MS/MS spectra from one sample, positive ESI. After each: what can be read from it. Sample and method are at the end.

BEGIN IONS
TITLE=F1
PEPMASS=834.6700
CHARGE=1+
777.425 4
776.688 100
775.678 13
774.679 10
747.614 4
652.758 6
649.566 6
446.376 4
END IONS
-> Best ion formula, uncertain: C48H93NNaO8+. Another ion of the same compound would help confirm this. Retention time: 61.9 min.

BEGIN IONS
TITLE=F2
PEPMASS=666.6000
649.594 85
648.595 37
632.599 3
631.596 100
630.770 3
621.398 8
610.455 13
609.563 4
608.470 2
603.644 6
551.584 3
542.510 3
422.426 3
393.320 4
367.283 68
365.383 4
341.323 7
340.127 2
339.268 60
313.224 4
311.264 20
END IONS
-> Best ion formula, uncertain: C41H80NO5+. Retention time: 61.9 min.

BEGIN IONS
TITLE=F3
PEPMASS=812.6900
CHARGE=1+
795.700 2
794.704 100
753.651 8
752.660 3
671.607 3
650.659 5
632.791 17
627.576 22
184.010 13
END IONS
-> Best ion formula, uncertain: C48H94NO8+. This scan alone may not settle the call. Much of the strong signal is not assigned to this ion. Retention time: 62.0 min.

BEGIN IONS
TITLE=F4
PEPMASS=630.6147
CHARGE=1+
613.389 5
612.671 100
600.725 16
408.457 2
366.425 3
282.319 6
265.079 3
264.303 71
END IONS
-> Composition C42H80NO2+; not identified further. This scan alone may not settle the call. Much of the strong signal is not assigned to this ion. Retention time: 62.0 min.

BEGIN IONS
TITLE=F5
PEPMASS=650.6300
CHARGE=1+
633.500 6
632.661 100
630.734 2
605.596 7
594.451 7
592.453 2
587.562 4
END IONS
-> Best ion formula, uncertain: C42H82NO3+. What was isolated is the M+2 isotope of that ion. Retention time: 62.1 min.

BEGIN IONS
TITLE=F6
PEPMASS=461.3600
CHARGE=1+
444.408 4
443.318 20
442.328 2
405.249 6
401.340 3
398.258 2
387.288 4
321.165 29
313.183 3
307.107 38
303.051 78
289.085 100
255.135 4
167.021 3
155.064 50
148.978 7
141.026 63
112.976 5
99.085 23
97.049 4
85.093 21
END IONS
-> Composition C29H49O4+; not identified further. This scan alone may not settle the call. Much of the strong signal is not assigned to this ion. Retention time: 62.1 min.

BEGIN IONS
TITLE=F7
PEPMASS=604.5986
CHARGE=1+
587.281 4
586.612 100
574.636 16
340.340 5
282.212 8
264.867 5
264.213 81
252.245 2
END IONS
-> Composition C40H78NO2+; not identified further. This scan alone may not settle the call. Much of the strong signal is not assigned to this ion. Retention time: 62.1 min.

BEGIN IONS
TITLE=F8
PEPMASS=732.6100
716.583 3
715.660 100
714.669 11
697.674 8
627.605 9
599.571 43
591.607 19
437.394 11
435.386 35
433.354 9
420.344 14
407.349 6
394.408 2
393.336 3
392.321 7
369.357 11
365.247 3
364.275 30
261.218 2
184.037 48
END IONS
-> Best ion formula, uncertain: C45H82NO6+. This scan alone may not settle the call. Retention time: 62.2 min.

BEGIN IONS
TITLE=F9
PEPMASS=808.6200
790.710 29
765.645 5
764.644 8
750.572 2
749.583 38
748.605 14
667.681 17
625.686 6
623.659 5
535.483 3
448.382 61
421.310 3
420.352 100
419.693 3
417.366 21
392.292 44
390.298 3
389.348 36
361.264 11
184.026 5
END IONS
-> Best ion formula, uncertain: C47H87NO7P+. This scan alone may not settle the call. (p = 0.64). Retention time: 62.5 min.
Peak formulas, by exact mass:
  749.583 C45H82O6P+ (loss of C2H5NO)

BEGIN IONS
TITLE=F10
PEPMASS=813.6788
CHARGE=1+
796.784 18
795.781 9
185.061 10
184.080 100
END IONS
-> Best ion formula, uncertain: C47H94N2O6P+. This scan alone may not settle the call. Retention time: 62.5 min.

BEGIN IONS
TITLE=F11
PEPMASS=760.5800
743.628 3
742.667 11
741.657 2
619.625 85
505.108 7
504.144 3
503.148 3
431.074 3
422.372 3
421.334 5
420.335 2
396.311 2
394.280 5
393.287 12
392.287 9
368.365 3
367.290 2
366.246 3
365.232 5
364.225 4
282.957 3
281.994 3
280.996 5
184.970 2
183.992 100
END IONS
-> Probably PC 34:1, C42H82NO8P, as [M+H]+. (p = 0.74). Retention time: 62.6 min.
Peak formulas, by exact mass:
  183.992 C7H5O4P+•
  365.232 C21H33O5+
  393.287 C23H39NO4+•

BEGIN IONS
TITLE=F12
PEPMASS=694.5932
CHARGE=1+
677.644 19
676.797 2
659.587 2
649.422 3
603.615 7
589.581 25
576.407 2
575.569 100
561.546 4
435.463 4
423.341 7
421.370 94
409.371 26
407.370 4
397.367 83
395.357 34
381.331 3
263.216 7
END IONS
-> Composition C42H80NO6+; not identified further. This scan alone may not settle the call. Retention time: 62.6 min.

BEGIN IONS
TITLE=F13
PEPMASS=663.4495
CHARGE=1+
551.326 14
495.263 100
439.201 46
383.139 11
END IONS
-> [M+H]+ of C42H63O4P; probably Tris(2,4-di-tert-butylphenyl)phosphate, CC(C)(C)c1ccc(OP(=O)(Oc2ccc(C(C)(C)C)cc2C(C)(C)C)Oc2ccc(C(C)(C)C)cc2C(C)(C)C)c(C(C)(C)C)c1 or a near isomer. Likely class: Organic phosphoric acids and derivatives. (p = 0.83). Retention time: 62.6 min.
Peak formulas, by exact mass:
  383.139 C22H24O4P+
  439.201 C26H32O4P+
  495.263 C30H40O4P+
  551.326 C34H48O4P+
Ranked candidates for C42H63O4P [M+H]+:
  Tris(2,4-di-tert-butylphenyl)phosphate, CC(C)(C)c1ccc(OP(=O)(Oc2ccc(C(C)(C)C)cc2C(C)(C)C)Oc2ccc(C(C)(C)C)cc2C(C)(C)C)c(C(C)(C)C)c1 (43%)
  tris(3,5-ditert-butylphenyl) phosphate, CC(C)(C)c1cc(OP(=O)(Oc2cc(C(C)(C)C)cc(C(C)(C)C)c2)Oc2cc(C(C)(C)C)cc(C(C)(C)C)c2)cc(C(C)(C)C)c1 (3%)
  not listed (54%)

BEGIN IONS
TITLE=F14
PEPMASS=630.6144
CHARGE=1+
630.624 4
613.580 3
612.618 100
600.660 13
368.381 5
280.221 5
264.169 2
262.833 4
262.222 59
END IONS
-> Best ion formula, uncertain: C42H80NO2+. This scan alone may not settle the call. Much of the strong signal is not assigned to this ion. Retention time: 63.0 min.

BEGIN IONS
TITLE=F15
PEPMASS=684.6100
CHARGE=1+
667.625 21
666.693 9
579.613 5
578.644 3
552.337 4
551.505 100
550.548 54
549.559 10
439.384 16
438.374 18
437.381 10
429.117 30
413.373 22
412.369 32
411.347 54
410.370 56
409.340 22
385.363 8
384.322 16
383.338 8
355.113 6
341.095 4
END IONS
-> Best ion formula, uncertain: C41H82NO6+. Retention time: 63.1 min.

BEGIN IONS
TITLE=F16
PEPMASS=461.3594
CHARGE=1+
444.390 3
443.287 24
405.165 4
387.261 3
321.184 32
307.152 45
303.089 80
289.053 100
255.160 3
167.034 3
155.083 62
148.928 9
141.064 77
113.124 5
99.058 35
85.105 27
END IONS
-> Composition C29H49O4+; not identified further. This scan alone may not settle the call. Much of the strong signal is not assigned to this ion. Retention time: 63.1 min.

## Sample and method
Organism or sample type: Mus musculus
Mass spectrometer: LTQ Orbitrap Velos
Study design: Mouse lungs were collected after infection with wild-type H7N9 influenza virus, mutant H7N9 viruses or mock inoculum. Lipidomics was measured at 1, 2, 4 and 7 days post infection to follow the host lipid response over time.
Sample: method: lipidomics LC-MS/MS positive mode, LTQ Orbitrap Velos; time: 1 days; material: lung
Dataset: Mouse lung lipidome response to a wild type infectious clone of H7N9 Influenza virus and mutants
